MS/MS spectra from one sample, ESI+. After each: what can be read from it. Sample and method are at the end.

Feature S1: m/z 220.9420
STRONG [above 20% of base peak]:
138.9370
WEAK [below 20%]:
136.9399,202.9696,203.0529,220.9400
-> Likely inorganic or metal-containing ion. Confidence 0.80. RT = 26 s

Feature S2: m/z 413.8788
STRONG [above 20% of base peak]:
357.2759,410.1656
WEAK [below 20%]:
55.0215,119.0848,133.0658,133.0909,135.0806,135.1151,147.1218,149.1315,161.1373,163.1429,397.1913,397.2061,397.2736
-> Fragments with one fitting formula: 163.1429 C7H19N2O2+, 135.0806 C9H11O+, 119.0848 C9H11+. RT = 37 s

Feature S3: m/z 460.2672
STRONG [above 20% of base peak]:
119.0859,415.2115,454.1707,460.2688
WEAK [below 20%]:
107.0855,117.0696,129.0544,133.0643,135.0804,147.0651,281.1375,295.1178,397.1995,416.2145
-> Best ion formula, uncertain: C26H38NO6+. Confidence 0.59. RT = 37 s.
Annotated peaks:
m/z 119.0859 C9H11+
m/z 135.0804 C9H11O+
m/z 281.1375 C15H21O5+ (loss of C11H17NO)
m/z 415.2115 C24H31O6+ (loss of C2H7N)
m/z 460.2688 C26H38NO6+ (precursor)

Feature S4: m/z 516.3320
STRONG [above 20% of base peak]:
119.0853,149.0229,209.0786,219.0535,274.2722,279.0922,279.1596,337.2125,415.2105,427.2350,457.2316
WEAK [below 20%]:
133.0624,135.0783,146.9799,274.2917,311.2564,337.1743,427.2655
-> Fragments with one fitting formula: 119.0853 C9H11+. RT = 69 s

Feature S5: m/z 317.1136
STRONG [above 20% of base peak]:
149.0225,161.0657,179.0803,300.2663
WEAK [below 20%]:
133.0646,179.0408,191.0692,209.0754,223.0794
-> Best ion formula, uncertain: C16H22KO4+. Another ion of the same compound would help confirm this. RT = 71 s

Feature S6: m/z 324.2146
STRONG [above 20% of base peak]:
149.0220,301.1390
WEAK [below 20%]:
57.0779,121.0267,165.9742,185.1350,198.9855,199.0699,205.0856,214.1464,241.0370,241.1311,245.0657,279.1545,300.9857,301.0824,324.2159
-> Best ion formula, uncertain: C18H30NO4+. Some main peaks are unassigned, so the spectrum may be mixed. RT = 73 s

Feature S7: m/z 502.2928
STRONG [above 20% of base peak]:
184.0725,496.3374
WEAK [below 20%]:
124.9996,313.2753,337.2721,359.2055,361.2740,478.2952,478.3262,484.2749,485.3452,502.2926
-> Best ion formula, uncertain: C25H45NO7P+. Confidence 0.71. RT = 89 s.
Annotated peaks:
m/z 124.9996 C2H6O4P+
m/z 184.0725 C5H15NO4P+
m/z 502.2926 C25H45NO7P+ (precursor)

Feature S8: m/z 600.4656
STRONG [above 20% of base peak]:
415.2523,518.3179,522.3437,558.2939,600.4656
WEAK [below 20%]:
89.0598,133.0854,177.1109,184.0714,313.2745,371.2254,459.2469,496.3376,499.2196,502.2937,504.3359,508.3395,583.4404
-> Composition C30H66NO10+; not identified further. RT = 89 s

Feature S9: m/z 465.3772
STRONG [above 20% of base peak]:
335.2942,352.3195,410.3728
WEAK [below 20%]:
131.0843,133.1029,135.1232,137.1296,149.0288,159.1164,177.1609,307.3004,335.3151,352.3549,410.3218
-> Composition C25H53O7+; not identified further. Another ion of the same compound would help confirm this. RT = 125 s

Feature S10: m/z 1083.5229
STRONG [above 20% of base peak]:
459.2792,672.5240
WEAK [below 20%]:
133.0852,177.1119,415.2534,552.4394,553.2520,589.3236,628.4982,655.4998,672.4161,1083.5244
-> Likely formula C33H38O6 ([2M+Na]+, ion C66H76NaO12+). Another ion of the same compound would help confirm this. Confidence 0.84. RT = 137 s.
Annotated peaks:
m/z 459.2792 C20H43O11+
m/z 1083.5244 C66H76NaO12+ (precursor)

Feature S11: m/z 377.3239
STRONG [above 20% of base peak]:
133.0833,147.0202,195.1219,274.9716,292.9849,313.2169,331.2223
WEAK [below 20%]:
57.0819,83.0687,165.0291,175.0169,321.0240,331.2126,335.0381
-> Best ion formula, uncertain: C21H45O5+. A better scan would help confirm this. RT = 140 s

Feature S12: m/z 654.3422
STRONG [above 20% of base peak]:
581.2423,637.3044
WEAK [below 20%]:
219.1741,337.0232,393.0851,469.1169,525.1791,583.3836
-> Formula candidates: C40H48NO7+, score 0.20. RT = 152 s

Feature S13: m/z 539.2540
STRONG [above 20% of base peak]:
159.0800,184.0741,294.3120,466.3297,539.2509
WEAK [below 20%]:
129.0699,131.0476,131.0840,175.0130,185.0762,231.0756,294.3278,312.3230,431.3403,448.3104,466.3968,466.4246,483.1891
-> Precursor loses C4H8 to 483.1891. Fragments with one fitting formula: 129.0699 C10H9+. RT = 176 s

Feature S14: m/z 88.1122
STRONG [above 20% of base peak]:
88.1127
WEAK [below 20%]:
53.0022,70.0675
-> Composition C5H14N+; not identified further. RT = 189 s

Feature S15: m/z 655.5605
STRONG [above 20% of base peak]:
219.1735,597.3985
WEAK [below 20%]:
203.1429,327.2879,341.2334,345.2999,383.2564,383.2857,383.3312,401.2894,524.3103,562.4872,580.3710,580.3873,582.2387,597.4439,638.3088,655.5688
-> Best ion formula, uncertain: C38H75N2O6+. Another ion of the same compound would help confirm this. Confidence 0.78. RT = 191 s.
Annotated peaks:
m/z 219.1735 C15H23O+
m/z 327.2879 C20H39O3+

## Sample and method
Organism or sample type: Homo sapiens
Run details: material: plasma
Project: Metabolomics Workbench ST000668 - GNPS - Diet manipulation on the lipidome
